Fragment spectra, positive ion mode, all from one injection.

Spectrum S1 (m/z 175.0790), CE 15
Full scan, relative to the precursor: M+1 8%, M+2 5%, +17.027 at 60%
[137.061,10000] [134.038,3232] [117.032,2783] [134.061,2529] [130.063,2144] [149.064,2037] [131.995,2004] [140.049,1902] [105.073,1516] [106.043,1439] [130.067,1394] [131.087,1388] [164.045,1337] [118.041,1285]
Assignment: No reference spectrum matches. Formula: undetermined. RT 133 s.

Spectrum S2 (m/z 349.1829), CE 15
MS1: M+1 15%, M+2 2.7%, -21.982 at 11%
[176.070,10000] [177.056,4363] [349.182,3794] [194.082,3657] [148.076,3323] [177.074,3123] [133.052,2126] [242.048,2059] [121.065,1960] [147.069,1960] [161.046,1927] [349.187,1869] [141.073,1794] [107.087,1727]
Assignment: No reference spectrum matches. Formula: undetermined. RT 130 s.

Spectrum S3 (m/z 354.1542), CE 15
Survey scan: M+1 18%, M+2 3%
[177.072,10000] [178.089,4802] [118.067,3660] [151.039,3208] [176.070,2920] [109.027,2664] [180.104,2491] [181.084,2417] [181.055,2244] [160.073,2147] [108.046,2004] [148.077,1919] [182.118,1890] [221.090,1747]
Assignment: Tentative composition C17H24NO7+. A better scan would help confirm this. Much of the strong signal is not assigned to this ion. RT 127 s.

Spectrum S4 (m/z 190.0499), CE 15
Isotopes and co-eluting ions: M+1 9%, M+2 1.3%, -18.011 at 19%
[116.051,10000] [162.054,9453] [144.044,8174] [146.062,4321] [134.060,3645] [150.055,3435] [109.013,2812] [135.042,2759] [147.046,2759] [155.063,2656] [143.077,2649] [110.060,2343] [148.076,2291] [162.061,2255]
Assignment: Composition C10H8NO3+; not identified further. RT 125 s.

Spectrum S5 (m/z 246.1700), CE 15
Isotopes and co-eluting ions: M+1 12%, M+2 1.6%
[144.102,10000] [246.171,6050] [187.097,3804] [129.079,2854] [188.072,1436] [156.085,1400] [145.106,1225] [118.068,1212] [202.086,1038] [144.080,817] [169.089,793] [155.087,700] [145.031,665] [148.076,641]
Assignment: Tentative composition C12H24NO4+. Estimated probability 0.81. RT 129 s.
Peaks: 144.080 = C10H10N+; 144.102 = C7H14NO2+; 148.076 = C9H10NO+; 187.097 = C9H15O4+; 246.171 = C12H24NO4+ (precursor)

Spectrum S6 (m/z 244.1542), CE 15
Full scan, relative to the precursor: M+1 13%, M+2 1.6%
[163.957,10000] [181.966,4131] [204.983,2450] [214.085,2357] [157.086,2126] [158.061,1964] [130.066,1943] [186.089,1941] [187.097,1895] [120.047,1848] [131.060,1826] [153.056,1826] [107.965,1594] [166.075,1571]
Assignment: Tentative composition C12H22NO4+. A better scan would help confirm this. Much of the strong signal is not assigned to this ion. RT 126 s.

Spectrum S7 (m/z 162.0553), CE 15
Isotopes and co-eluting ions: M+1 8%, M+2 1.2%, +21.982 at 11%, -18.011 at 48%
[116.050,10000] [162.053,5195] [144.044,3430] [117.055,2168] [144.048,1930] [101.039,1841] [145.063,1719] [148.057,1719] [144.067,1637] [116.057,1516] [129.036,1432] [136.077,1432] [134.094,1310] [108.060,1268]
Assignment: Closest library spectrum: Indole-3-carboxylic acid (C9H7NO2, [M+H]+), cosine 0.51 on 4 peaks; too weak to name it. Ranked ion formulas (unconfirmed): C9H8NO2+ 0.98. Top candidate: [M+H]+ of C9H7NO2. Assuming C9H8NO2+: fragments: 144.044 C9H6NO+, 116.050 C8H6N+, 101.039 C8H5+. Neutral losses: H2O to 144.044, CH2O2 to 116.050. RT 126 s.

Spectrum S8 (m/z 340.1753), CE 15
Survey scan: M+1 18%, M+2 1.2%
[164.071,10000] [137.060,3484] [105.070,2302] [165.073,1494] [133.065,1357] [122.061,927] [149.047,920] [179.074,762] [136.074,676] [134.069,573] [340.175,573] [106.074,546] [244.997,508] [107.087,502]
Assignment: Ion C17H26NO6+, likely [M+H]+ of C17H25NO6; structure open. A better scan would help confirm this. Estimated probability 0.83. RT 132 s.
Ranked candidates for C17H25NO6 [M+H]+: COc1cc(CCC(=O)OC(CC(=O)[O-])C[N+](C)(C)C)ccc1O (in silico) 0.14; not listed 0.86
Peaks: 105.070 = C8H9+; 122.061 = C7H8NO+; 133.065 = C9H9O+; 137.060 = C8H9O2+; 164.071 = C9H10NO2+; 340.175 = C17H26NO6+ (precursor)

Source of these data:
Acquired on: Waters SYNAPT G2-S
